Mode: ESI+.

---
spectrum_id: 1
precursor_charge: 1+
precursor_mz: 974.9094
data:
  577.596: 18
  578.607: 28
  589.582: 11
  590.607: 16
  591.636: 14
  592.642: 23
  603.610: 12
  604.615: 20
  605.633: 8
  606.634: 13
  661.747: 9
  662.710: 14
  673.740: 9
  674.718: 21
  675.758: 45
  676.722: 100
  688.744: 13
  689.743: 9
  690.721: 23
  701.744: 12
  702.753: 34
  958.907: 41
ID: Tentative composition C62H120NO6+. RT = 73.5 min

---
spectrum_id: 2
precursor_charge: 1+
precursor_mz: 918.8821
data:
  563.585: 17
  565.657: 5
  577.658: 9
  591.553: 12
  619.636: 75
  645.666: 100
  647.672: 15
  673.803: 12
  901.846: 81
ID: Tentative composition C59H116NO5+. A better scan would help confirm this. RT = 73.6 min

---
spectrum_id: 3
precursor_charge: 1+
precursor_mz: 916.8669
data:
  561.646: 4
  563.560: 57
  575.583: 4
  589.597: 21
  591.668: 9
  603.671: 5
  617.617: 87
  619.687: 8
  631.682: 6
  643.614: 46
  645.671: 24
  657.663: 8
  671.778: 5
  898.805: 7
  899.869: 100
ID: Tentative composition C59H114NO5+. RT = 73.1 min

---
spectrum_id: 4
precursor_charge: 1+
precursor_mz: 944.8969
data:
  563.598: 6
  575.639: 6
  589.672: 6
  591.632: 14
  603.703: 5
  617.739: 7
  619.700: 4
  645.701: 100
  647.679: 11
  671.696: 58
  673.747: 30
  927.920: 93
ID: Tentative composition C61H118NO5+. A better scan would help confirm this. RT = 73.6 min

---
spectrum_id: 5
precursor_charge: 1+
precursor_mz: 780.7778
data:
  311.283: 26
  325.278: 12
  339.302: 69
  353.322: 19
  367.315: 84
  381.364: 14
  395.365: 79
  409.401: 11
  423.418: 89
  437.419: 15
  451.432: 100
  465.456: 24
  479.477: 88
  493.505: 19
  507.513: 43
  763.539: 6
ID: Tentative composition C50H102NO4+. RT = 73.2 min

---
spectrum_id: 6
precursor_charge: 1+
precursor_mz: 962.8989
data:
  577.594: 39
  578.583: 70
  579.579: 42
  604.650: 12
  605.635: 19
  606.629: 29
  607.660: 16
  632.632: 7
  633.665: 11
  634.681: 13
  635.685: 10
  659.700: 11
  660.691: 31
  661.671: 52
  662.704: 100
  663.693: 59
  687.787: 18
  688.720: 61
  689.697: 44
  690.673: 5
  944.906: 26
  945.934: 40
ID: The ion is C61H118NO6+. What was isolated is the M+2 isotope of that ion. RT = 73.1 min

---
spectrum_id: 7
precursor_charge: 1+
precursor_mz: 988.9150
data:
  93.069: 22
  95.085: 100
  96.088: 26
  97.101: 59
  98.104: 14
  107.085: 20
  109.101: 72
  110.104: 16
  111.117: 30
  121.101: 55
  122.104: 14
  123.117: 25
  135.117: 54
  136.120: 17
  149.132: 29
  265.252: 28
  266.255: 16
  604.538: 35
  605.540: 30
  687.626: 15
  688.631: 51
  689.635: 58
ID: Tentative composition C63H120NO6+. RT = 73.2 min

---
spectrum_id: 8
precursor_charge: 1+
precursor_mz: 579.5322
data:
  95.085: 45  # C7H11+
  96.088: 6
  97.101: 21  # C7H13+
  109.101: 33  # C8H13+
  110.104: 4
  111.117: 9  # C8H15+
  121.101: 7  # C9H13+
  123.117: 19  # C9H15+
  125.132: 3  # C9H17+
  135.117: 7  # C10H15+
  136.120: 3
  137.132: 11  # C10H17+
  149.132: 4  # C11H17+
  151.148: 4  # C11H19+
  165.163: 4  # C12H21+
  221.226: 3  # C16H29+
  239.237: 14  # C16H31O+
  240.240: 3
  265.252: 5  # C18H33O+
  266.255: 5
  267.268: 6  # C18H35O+
  579.532: 100  # precursor
ID: Tentative composition C37H71O4+. RT = 73.1 min

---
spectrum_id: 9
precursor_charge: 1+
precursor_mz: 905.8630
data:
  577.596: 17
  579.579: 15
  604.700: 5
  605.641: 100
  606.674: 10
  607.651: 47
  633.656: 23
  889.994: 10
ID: Tentative composition C57H113N2O5+. A better scan would help confirm this. RT = 73.1 min

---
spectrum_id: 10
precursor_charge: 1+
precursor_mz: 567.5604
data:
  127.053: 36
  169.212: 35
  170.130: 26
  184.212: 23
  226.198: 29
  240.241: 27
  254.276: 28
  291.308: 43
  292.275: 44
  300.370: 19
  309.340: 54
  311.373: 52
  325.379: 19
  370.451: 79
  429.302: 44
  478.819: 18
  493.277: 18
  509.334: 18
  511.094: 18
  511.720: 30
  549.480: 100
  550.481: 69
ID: Tentative composition C39H71N2+. A better scan would help confirm this. RT = 73.2 min

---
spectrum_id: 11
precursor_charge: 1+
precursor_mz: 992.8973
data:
  625.704: 14
  626.695: 6
  647.731: 100
  651.652: 4
  653.784: 4
  709.762: 10
  710.776: 21
  719.799: 11  # C50H103O+
  735.765: 7
  975.080: 6
  975.975: 42
ID: Tentative composition C65H118NO5+. A better scan would help confirm this. RT = 73.3 min

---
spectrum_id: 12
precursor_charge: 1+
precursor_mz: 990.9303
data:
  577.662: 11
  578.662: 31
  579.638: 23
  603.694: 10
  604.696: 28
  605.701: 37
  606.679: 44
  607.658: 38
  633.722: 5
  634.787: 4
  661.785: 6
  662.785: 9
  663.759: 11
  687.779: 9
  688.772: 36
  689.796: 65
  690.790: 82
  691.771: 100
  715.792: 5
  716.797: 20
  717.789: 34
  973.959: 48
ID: Tentative composition C63H122NO6+. What was isolated is the M+2 isotope of that ion. RT = 73.7 min

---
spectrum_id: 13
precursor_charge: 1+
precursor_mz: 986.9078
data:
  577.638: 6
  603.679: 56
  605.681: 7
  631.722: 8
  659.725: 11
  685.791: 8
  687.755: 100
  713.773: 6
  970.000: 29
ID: Tentative composition C63H120NO6+. RT = 73.1 min

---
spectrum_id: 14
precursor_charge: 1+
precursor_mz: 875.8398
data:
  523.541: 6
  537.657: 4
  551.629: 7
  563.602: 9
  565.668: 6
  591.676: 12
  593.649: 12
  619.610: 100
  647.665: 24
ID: Tentative composition C57H111O5+. A better scan would help confirm this. Much of the strong signal is not assigned to this ion. RT = 73.7 min

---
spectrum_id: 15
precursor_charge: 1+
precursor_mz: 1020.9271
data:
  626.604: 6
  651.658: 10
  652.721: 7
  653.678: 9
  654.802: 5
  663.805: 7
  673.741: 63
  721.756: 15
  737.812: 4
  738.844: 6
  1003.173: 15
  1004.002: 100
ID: Tentative composition C67H122NO5+. A better scan would help confirm this. RT = 73.5 min

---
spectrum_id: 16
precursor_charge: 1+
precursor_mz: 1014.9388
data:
  603.693: 49
  605.699: 7
  631.703: 28
  659.763: 7
  687.772: 30  # C49H99+
  713.809: 11
  715.794: 100
  998.067: 33
ID: Tentative composition C65H124NO6+. A better scan would help confirm this. RT = 73.7 min

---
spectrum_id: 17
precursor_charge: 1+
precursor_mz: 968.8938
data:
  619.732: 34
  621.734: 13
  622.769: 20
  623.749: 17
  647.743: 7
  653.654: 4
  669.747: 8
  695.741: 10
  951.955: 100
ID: Tentative composition C63H118NO5+. A better scan would help confirm this. RT = 73.4 min

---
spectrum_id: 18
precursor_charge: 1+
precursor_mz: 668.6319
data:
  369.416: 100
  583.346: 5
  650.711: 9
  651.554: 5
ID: Tentative composition C45H82NO2+. A better scan would help confirm this. Much of the strong signal is not assigned to this ion. RT = 73.3 min

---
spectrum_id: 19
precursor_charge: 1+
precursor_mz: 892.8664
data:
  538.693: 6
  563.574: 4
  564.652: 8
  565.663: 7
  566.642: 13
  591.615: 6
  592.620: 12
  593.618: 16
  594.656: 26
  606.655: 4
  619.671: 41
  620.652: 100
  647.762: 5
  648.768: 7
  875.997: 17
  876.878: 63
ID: Tentative composition C57H114NO5+. RT = 73.6 min

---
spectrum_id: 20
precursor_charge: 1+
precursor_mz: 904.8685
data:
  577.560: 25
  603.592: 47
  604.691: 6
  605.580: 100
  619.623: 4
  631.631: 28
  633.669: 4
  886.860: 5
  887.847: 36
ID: Tentative composition C58H114NO5+. A better scan would help confirm this. RT = 73.4 min

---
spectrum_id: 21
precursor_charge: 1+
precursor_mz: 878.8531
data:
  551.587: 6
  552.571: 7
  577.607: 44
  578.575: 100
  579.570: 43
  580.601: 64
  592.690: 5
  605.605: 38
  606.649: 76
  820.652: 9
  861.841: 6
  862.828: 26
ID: Tentative composition C56H112NO5+. A better scan would help confirm this. RT = 73.4 min

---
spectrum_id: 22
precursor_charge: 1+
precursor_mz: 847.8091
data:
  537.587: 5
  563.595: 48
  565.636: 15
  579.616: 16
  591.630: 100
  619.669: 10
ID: Tentative composition C55H107O5+. A better scan would help confirm this. RT = 73.1 min

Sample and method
Source: Homo sapiens
MS platform: LTQ Orbitrap Velos
Study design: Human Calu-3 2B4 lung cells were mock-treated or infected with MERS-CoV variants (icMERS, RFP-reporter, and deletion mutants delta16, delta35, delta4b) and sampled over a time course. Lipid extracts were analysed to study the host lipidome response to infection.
Method: lipidomics, positive mode
Material: Calu-3 2B4 cells
Treatment: MERS-CoV expressing RFP infection
Time: 7 hours
Dataset: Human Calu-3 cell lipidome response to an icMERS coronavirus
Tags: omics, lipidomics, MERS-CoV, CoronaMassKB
